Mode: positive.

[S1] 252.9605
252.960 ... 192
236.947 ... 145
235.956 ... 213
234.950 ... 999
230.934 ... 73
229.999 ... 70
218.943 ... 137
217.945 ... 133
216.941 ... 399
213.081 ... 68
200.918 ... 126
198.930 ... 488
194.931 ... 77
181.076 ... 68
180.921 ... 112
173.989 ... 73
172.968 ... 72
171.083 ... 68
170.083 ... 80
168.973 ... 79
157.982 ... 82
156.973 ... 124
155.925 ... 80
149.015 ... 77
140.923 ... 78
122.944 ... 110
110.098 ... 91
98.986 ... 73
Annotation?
Likely inorganic or metal-containing ion. A better scan would help confirm this. RT 2.3 min.

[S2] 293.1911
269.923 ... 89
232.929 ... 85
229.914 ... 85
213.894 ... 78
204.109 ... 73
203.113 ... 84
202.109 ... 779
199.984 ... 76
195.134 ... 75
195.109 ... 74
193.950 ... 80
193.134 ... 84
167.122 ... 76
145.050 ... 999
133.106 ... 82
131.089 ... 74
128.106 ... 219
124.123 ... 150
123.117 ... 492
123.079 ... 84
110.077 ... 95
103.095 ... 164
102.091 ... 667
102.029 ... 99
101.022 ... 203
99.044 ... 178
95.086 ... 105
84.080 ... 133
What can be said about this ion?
By mass alone: 123.117 C9H15+, 95.086 C7H11+, 84.080 C5H10N+. RT 2.7 min.

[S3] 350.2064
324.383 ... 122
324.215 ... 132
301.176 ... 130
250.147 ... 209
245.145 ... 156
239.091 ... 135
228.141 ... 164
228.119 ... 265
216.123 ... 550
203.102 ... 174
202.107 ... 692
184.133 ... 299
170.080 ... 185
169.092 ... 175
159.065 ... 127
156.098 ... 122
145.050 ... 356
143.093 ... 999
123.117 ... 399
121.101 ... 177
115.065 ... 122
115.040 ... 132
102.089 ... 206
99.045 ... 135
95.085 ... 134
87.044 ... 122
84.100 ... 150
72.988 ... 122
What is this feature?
By mass alone: 123.117 C9H15+, 99.045 C5H7O2+, 87.044 C4H7O2+. Ranked ion formulas (unconfirmed): C18H28N3O4+, score 0.13. RT 3.2 min.

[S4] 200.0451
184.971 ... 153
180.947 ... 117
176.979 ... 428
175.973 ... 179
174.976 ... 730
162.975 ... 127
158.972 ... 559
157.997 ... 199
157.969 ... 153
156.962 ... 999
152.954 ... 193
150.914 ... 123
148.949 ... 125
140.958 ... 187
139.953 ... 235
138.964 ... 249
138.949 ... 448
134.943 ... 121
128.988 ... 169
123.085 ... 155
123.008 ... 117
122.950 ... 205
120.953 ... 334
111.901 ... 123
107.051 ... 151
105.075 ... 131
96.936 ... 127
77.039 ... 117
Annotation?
By mass alone: 77.039 C6H5+. RT 3.3 min.

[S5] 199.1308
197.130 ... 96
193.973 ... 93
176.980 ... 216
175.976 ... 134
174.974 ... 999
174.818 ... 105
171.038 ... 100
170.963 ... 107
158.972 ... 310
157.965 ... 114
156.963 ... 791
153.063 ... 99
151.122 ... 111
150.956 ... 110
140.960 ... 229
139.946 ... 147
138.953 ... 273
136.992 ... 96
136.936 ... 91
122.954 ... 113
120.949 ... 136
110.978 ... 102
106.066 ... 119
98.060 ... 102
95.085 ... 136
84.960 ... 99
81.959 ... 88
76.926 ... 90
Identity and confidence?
Unknown. RT 3.7 min.

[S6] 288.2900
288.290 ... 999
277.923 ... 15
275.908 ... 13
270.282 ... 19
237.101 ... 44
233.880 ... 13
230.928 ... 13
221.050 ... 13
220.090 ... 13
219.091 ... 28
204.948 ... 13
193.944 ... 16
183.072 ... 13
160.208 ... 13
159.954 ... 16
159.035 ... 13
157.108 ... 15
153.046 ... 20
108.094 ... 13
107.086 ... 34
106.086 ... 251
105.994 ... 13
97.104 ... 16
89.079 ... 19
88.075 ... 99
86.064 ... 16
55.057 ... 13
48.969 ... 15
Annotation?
Tentative composition C17H38NO2+. RT 5.2 min.
Ranked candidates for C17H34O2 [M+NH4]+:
  FA 17:0, CCCCCCCCCCCCCCCCC(=O)O (30%)
  Methyl hexadecanoate, CCCCCCCCCCCCCCCC(=O)OC (19%)
  something else (51%)
Peak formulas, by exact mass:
  88.075: C4H10NO+
  106.086: C4H12NO2+ loss of C13H26
  288.290: C17H38NO2+ (precursor)

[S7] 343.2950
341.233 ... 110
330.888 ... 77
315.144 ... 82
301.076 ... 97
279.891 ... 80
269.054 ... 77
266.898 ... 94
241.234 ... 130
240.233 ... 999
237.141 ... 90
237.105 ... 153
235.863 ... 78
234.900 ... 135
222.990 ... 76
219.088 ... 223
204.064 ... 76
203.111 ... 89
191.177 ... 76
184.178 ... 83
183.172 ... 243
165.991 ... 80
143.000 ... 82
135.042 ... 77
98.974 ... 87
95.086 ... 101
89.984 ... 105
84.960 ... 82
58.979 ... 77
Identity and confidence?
Tentative composition C19H39N2O3+. RT 5.3 min.
Peak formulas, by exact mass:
  95.086: C7H11+
  240.233: C15H30NO+ loss of C4H9NO2

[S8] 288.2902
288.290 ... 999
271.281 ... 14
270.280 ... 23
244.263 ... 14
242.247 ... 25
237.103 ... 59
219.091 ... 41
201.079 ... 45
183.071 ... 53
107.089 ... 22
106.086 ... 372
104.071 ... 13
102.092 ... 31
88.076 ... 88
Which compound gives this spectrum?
Tentative composition C17H38NO2+. RT 5.3 min.
Ranked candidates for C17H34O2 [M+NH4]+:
  Methyl hexadecanoate, CCCCCCCCCCCCCCCC(=O)OC (26%)
  FA 17:0, CCCCCCCCCCCCCCCCC(=O)O (5%)
  something else (69%)
Peak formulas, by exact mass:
  88.076: C4H10NO+
  102.092: C5H12NO+ loss of C12H26O
  106.086: C4H12NO2+ loss of C13H26
  242.247: C15H32NO+ loss of C2H6O
  270.280: C17H36NO+ loss of H2O
  288.290: C17H38NO2+ (precursor)

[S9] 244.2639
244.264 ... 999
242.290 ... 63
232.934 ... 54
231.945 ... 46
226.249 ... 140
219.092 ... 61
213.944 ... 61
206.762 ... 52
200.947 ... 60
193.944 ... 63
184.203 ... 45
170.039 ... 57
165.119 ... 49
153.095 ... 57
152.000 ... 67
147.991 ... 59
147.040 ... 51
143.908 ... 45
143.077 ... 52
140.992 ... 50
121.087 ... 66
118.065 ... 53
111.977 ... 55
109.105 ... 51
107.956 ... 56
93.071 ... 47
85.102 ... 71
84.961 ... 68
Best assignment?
Tentative composition C15H34NO+. A better scan would help confirm this. RT 5.4 min.

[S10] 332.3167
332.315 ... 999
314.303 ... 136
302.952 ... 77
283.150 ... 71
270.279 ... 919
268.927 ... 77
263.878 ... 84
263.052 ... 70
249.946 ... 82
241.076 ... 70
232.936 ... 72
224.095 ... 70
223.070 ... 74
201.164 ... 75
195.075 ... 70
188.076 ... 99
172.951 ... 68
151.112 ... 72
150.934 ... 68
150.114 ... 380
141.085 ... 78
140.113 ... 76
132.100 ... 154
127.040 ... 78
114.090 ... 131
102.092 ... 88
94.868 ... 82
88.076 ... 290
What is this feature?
Tentative composition C19H42NO3+. RT 5.4 min.
Peak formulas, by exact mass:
  88.076: C4H10NO+
  102.092: C5H12NO+
  114.090: C6H12NO+
  150.114: C6H16NO3+ loss of C13H26
  151.112: C10H15O+ loss of C9H27NO2
  270.279: C17H36NO+ loss of C2H6O2
  314.303: C19H40NO2+ loss of H2O
  332.315: C19H42NO3+ (precursor)

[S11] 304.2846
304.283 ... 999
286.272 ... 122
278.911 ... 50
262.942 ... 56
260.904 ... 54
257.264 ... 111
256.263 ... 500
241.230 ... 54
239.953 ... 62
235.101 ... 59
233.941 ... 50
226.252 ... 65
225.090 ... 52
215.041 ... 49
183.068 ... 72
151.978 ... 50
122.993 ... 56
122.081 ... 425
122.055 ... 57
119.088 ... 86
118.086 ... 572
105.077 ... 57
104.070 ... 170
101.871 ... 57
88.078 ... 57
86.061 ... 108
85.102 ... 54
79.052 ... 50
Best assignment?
Tentative composition C17H38NO3+. RT 5.5 min.
Peak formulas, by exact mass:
  85.102: C6H13+
  86.061: C4H8NO+
  104.070: C4H10NO2+
  118.086: C5H12NO2+ loss of C12H26O
  122.081: C4H12NO3+ loss of C13H26
  226.252: C15H32N+ loss of C2H6O3
  256.263: C16H34NO+ loss of CH4O2
  286.272: C17H36NO2+ loss of H2O
  304.283: C17H38NO3+ (precursor)

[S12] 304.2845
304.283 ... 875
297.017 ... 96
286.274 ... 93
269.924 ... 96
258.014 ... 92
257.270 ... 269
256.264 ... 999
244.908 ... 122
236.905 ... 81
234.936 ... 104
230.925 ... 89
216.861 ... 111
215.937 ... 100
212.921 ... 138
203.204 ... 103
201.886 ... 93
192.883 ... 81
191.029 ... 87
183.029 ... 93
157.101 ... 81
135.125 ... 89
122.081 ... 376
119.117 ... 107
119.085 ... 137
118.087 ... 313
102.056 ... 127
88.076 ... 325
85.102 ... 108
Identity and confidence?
Tentative composition C17H38NO3+. RT 5.5 min.
Peak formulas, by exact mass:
  85.102: C6H13+
  88.076: C4H10NO+
  102.056: C4H8NO2+
  118.087: C5H12NO2+ loss of C12H26O
  119.085: C9H11+ loss of C8H27NO3
  122.081: C4H12NO3+ loss of C13H26
  256.264: C16H34NO+ loss of CH4O2
  286.274: C17H36NO2+ loss of H2O
  304.283: C17H38NO3+ (precursor)

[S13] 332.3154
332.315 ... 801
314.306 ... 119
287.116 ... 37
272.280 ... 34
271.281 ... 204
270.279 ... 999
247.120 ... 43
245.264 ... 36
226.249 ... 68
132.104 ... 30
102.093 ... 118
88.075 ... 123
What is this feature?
Neutral losses: H2O to 314.306. Ranked ion formulas (unconfirmed): C19H42NO3+, score 0.64. If right, neutral C19H41NO3, [M+H]+. Assuming C19H42NO3+: peaks explained: 314.306 C19H40NO2+, 270.279 C17H36NO+, 88.075 C4H10NO+. RT 5.6 min.

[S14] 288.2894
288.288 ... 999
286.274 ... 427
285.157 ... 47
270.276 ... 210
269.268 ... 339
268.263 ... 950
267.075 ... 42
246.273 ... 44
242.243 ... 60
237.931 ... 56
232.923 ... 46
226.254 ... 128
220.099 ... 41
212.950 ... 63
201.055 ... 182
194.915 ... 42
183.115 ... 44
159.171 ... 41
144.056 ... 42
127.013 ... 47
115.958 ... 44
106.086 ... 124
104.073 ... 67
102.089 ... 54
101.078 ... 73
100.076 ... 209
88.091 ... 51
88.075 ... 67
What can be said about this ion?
Tentative composition C17H38NO2+. A better scan would help confirm this. RT 5.7 min.

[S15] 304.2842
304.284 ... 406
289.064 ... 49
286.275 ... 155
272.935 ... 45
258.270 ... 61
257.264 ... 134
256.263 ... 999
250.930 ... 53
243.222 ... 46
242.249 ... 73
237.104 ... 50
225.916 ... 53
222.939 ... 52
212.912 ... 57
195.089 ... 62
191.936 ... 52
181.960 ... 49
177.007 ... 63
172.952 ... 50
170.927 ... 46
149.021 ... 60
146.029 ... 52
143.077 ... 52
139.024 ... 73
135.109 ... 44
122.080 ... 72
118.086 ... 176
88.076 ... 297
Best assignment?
Tentative composition C17H38NO3+. RT 5.8 min.
Peak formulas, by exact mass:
  88.076: C4H10NO+
  118.086: C5H12NO2+ loss of C12H26O
  122.080: C4H12NO3+ loss of C13H26
  242.249: C15H32NO+ loss of C2H6O2
  256.263: C16H34NO+ loss of CH4O2
  286.275: C17H36NO2+ loss of H2O
  304.284: C17H38NO3+ (precursor)

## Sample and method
Source: Homo sapiens
Acquired on: maXis
Study design: Human breast milk was extracted with different solvents to compare extraction efficiency for untargeted metabolomics. Runs include blanks, dilution tests and solvent screen samples.
Preparation in this study: Breast milk extracted with different solvents; C18 reversed-phase UHPLC, Bruker maXis Impact, positive mode LC-MS/MS.
Method: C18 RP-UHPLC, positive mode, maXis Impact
Material: breast milk
Study: Breast Milk metabolomics - Solvent Screen
Tags: Breast Milk
